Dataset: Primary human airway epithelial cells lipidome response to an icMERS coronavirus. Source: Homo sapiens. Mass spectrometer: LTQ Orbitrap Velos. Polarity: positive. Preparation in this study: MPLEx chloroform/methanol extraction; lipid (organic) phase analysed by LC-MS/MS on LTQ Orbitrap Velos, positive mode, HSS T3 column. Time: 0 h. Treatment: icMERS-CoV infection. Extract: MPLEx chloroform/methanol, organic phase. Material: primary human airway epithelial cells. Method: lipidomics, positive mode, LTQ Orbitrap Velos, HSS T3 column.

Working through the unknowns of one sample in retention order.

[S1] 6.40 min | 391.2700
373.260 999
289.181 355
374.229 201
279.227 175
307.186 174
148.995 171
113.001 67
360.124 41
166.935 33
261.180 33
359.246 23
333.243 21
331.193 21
Ion C21H35N4O3+, likely [M+H]+ of C21H34N4O3; structure open. This scan alone may not settle the call. (p = 0.87).
Fragment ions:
  289.181: C18H25O3+ (C3H10N4 lost)
  373.260: C21H33N4O2+ (H2O lost)
Ranked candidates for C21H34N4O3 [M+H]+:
  CCCCC(=O)Nc1cc(NC(=O)CCCC)c(NC(=O)CCCC)cc1N (in silico), p=11%
  CC(C)(C)C(=O)Nc1cc(NC(=O)C(C)(C)C)c(NC(=O)C(C)(C)C)cc1N (in silico), p=5%
  not listed, p=84%

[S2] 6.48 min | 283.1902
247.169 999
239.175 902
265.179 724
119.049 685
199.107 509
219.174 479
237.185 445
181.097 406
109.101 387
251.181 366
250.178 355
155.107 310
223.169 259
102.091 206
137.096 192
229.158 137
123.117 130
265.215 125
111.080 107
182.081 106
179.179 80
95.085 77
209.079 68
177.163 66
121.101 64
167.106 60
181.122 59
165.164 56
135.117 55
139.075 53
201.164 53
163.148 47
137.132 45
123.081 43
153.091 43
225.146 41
Tentative composition C16H27O4+. (p = 0.90).
Fragment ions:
  95.085: C7H11+ (C9H16O4 lost)
  109.101: C8H13+ (C8H14O4 lost)
  111.080: C7H11O+ (C9H16O3 lost)
  119.049: C8H7O+ (C8H20O3 lost)
  121.101: C9H13+ (C7H14O4 lost)
  123.081: C8H11O+ (C8H16O3 lost)
  123.117: C9H15+ (C7H12O4 lost)
  135.117: C10H15+ (C6H12O4 lost)
  137.096: C9H13O+ (C7H14O3 lost)
  137.132: C10H17+ (C6H10O4 lost)
  139.075: C8H11O2+ (C8H16O2 lost)
  153.091: C9H13O2+ (C7H14O2 lost)
  155.107: C9H15O2+ (C7H12O2 lost)
  163.148: C12H19+ (C4H8O4 lost)
  165.164: C12H21+ (C4H6O4 lost)
  167.106: C10H15O2+ (C6H12O2 lost)
  177.163: C13H21+ (C3H6O4 lost)
  179.179: C13H23+ (C3H4O4 lost)
  181.122: C11H17O2+ (C5H10O2 lost)
  201.164: C15H21+ (CH6O4 lost)
  219.174: C15H23O+ (CH2O2 + H2O lost)
  223.169: C14H23O2+ (C2H4O2 lost)
  229.158: C16H21O+ (3 H2O lost)
  237.185: C15H25O2+ (CH2O2 lost)
  247.169: C16H23O2+ (2 H2O lost)
  265.179: C16H25O3+ (H2O lost)

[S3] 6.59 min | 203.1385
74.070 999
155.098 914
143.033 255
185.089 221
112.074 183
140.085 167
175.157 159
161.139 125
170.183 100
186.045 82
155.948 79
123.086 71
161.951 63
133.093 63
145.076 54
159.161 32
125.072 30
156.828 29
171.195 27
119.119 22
Losses from the precursor: C3H9NO2 to 112.074.

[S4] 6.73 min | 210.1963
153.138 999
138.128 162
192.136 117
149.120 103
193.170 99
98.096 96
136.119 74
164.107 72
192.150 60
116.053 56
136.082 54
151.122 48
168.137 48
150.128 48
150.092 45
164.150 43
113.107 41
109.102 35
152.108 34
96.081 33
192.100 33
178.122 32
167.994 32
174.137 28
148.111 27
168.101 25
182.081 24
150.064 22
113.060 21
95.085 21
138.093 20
Ion C12H24N3+, likely [M+H]+ of C12H23N3; structure open. (p = 0.82).
Fragment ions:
  98.096: C6H12N+ (C6H12N2 lost)
  113.107: C6H13N2+ (C6H11N lost)
  138.128: C9H16N+ (C3H8N2 lost)
  149.120: C10H15N+•
  150.128: C10H16N+ (C2H8N2 lost)
  151.122: C9H15N2+ (C3H9N lost)
  153.138: C9H17N2+ (C3H7N lost)
  193.170: C12H21N2+ (NH3 lost)

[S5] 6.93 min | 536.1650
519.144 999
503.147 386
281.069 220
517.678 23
Reads as siloxane background ion. This scan alone may not settle the call. (p = 0.93)

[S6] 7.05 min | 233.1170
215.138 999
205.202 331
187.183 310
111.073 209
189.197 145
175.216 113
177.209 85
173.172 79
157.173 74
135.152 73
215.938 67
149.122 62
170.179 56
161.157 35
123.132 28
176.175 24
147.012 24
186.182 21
The ion is C14H17O3+. This scan alone may not settle the call. Much of the strong signal is not assigned to this ion.

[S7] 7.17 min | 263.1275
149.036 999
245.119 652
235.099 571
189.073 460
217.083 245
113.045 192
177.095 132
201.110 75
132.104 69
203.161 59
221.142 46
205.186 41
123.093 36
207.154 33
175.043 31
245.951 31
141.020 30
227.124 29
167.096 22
The ion is C15H19O4+. This scan alone may not settle the call. Much of the strong signal is not assigned to this ion.

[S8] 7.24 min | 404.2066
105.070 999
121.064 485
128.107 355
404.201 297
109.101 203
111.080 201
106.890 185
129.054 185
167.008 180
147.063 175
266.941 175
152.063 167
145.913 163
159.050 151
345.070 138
Fragments with one fitting formula: 128.107 C7H14NO+, 109.101 C8H13+, 105.070 C8H9+.
